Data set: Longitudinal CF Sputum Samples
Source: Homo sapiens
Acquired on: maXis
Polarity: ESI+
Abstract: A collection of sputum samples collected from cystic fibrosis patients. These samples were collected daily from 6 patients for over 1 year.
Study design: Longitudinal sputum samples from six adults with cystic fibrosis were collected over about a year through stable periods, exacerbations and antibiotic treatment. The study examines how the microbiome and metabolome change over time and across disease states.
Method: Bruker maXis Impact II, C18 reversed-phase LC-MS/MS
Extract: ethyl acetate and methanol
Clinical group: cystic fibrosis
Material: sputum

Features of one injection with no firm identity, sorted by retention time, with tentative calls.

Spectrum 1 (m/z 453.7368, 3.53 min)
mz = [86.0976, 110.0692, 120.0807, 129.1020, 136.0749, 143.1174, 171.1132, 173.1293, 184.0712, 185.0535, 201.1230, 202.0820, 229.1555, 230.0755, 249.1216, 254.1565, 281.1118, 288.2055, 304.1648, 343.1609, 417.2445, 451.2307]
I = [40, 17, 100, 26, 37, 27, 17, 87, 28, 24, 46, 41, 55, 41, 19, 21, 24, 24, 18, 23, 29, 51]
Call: By mass alone: 143.1174 C7H15N2O+, 129.1020 C6H13N2O+, 120.0807 C8H10N+.

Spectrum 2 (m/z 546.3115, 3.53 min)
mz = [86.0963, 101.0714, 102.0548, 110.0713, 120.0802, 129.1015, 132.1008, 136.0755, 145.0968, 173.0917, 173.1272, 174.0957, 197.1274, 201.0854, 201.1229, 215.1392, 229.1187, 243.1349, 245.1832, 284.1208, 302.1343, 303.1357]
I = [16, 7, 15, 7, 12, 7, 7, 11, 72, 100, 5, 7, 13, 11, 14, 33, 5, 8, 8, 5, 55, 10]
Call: Tentative composition C24H44N5O9+.
Fragment ions: 302.1343 C12H20N3O6+; 229.1187 C10H17N2O4+; 215.1392 C10H19N2O3+; 201.1229 C9H17N2O3+; 201.0854 C6H11N5O3+•; 197.1274 C10H17N2O2+; 173.1272 C8H17N2O2+; 173.0917 C7H13N2O3+; 145.0968 C6H13N2O2+; 136.0755 C8H10NO+; 132.1008 C6H14NO2+; 129.1015 C6H13N2O+; 120.0802 C8H10N+; 110.0713 C5H8N3+; 102.0548 C4H8NO2+; 101.0714 C4H9N2O+; 86.0963 C5H12N+

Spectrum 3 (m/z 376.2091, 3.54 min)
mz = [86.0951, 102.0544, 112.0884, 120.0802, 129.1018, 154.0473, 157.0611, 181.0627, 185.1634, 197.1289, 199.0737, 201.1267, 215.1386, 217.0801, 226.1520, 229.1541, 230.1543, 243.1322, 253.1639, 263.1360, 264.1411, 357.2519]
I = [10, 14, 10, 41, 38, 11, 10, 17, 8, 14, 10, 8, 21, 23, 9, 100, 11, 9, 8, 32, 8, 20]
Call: By mass alone: 129.1018 C6H13N2O+, 120.0802 C8H10N+, 102.0544 C4H8NO2+.

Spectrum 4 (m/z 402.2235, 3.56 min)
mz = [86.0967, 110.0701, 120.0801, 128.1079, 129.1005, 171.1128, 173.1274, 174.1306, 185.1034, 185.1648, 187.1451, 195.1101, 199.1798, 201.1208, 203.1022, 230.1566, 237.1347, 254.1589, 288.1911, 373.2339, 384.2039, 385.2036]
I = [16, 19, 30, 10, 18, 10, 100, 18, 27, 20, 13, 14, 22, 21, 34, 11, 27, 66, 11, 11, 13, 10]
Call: Tentative composition C18H32N3O7+. A better scan would help confirm this.
Fragment ions: 288.1911 C13H26N3O4+ (C5H6O3 lost); 254.1589 C10H24NO6+ (C8H8N2O lost); 237.1347 C13H19NO3+•; 203.1022 C8H15N2O4+ (C10H17NO3 lost); 199.1798 C11H23N2O+; 185.1648 C10H21N2O+; 173.1274 C8H17N2O2+; 171.1128 C8H15N2O2+; 120.0801 C8H10N+; 110.0701 C5H8N3+; 86.0967 C5H12N+

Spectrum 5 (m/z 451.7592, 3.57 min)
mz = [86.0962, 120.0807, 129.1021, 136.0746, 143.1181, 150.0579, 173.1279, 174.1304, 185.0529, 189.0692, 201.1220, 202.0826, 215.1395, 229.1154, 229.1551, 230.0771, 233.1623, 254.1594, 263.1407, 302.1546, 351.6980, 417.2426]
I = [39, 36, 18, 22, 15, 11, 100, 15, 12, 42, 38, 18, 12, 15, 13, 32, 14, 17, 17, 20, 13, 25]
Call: By mass alone: 143.1181 C7H15N2O+, 129.1021 C6H13N2O+, 120.0807 C8H10N+, 86.0962 C5H12N+.

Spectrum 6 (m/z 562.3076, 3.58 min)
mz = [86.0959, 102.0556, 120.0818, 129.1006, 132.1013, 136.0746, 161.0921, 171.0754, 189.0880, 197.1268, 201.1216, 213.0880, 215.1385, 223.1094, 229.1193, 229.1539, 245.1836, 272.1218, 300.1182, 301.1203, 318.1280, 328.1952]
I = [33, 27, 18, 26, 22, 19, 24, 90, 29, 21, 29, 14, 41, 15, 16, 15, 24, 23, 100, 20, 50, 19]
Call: C24H44N5O10+; most likely C24H43N5O10 as [M+H]+. No structure assigned.
Fragment ions: 328.1952 C13H30NO8+; 318.1280 C12H20N3O7+; 300.1182 C12H18N3O6+; 229.1539 C11H21N2O3+; 223.1094 C14H13N3+•; 215.1385 C10H19N2O3+; 197.1268 C8H15N5O+•; 171.0754 C7H11N2O3+; 161.0921 C6H13N2O3+; 136.0746 C8H10NO+; 132.1013 C6H14NO2+; 102.0556 C4H8NO2+; 86.0959 C5H12N+

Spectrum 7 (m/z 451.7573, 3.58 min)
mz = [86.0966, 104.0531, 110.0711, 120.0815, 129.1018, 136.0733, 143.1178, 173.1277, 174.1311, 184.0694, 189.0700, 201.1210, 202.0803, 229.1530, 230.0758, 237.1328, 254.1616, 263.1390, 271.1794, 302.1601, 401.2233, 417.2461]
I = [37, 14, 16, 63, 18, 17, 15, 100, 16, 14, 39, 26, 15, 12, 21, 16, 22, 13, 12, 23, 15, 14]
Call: By mass alone: 143.1178 C7H15N2O+, 129.1018 C6H13N2O+, 110.0711 C5H8N3+, 86.0966 C5H12N+.

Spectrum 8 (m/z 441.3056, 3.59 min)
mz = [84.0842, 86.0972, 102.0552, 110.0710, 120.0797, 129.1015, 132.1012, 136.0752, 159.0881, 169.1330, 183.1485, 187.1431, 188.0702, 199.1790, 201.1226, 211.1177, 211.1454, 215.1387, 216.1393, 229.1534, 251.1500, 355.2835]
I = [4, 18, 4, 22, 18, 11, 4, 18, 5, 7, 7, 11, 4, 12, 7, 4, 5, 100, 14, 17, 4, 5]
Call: C22H41N4O5+; most likely C22H40N4O5 as [M+H]+. No structure assigned. A better scan would help confirm this.
Fragment ions: 251.1500 C12H19N4O2+ (C10H22O3 lost); 229.1534 C11H21N2O3+; 215.1387 C10H19N2O3+; 211.1177 C9H15N4O2+; 201.1226 C9H17N2O3+; 188.0702 C11H10NO2+; 187.1431 C9H19N2O2+; 183.1485 C10H19N2O+; 169.1330 C9H17N2O+; 159.0881 C5H11N4O2+; 136.0752 C8H10NO+; 132.1012 C6H14NO2+; 129.1015 C6H13N2O+; 120.0797 C8H10N+; 110.0710 C5H8N3+; 102.0552 C4H8NO2+; 86.0972 C5H12N+

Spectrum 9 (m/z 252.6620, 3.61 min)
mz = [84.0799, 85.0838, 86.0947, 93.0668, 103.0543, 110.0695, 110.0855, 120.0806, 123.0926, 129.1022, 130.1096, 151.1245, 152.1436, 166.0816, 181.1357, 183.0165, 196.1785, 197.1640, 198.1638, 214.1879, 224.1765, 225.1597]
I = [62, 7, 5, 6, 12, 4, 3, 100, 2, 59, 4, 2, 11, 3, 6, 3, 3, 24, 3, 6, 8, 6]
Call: Unknown.

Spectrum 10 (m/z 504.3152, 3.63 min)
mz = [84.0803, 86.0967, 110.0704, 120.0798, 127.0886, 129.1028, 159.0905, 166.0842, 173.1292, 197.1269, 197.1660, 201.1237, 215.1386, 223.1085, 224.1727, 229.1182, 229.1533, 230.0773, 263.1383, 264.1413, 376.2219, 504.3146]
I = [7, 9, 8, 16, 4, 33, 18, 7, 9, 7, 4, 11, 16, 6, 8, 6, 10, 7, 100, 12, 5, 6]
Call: By mass alone: 110.0704 C5H8N3+, 86.0967 C5H12N+, 84.0803 C5H10N+.

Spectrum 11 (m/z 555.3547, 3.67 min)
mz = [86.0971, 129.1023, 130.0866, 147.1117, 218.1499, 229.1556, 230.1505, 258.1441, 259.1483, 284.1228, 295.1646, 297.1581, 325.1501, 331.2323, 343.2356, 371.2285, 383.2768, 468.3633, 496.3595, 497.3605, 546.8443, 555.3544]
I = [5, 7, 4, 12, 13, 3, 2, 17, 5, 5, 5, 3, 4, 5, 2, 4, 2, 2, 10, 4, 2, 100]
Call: By mass alone: 130.0866 C6H12NO2+, 129.1023 C6H13N2O+.

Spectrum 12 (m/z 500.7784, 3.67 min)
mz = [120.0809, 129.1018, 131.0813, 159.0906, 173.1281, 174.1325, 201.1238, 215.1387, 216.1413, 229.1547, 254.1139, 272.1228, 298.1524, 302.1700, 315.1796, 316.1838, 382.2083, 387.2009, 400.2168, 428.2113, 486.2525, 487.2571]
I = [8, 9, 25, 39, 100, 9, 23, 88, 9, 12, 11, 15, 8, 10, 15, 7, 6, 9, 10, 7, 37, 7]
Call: By mass alone: 173.1281 C8H17N2O2+, 131.0813 C5H11N2O2+, 129.1018 C6H13N2O+, 120.0809 C8H10N+.

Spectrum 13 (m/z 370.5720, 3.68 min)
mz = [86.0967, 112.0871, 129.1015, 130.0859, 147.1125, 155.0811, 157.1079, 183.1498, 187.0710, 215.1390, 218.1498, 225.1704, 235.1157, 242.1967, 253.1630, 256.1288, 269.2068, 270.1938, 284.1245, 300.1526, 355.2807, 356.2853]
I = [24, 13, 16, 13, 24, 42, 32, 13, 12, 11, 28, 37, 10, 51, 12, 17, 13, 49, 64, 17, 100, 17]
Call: By mass alone: 157.1079 C6H13N4O+, 155.0811 C7H11N2O2+, 147.1125 C6H15N2O2+, 130.0859 C6H12NO2+, 86.0967 C5H12N+.

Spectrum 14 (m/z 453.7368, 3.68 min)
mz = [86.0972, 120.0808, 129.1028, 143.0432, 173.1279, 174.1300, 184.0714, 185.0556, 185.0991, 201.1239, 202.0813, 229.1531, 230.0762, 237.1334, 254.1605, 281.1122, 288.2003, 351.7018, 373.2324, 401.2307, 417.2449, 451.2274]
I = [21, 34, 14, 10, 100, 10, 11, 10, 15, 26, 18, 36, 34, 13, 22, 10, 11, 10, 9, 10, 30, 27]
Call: By mass alone: 120.0808 C8H10N+.

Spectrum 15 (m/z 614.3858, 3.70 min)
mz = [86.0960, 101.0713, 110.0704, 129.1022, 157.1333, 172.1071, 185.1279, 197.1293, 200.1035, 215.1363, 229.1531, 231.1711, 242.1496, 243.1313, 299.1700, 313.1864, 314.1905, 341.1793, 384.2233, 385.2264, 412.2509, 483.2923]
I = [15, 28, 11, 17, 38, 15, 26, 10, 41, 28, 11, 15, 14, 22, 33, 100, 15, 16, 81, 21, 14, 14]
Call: Tentatively CCC(C)C(NC(=O)C(NC(=O)C(C)NC(=O)C(C)N)C(C)C)C(=O)NC(CCC(N)=O)C(=O)NC(CC(C)C)C(=O)O or a related isomer (C28H51N7O8, [M+H]+). Class: Carboxylic acids and derivatives.
Fragment ions: 412.2509 C14H34N7O7+; 384.2233 C17H30N5O5+; 243.1313 C9H17N5O3+•; 242.1496 C11H20N3O3+; 185.1279 C9H17N2O2+; 172.1071 C7H14N3O2+; 157.1333 C8H17N2O+; 129.1022 C6H13N2O+; 110.0704 C5H8N3+; 101.0713 C4H9N2O+; 86.0960 C5H12N+
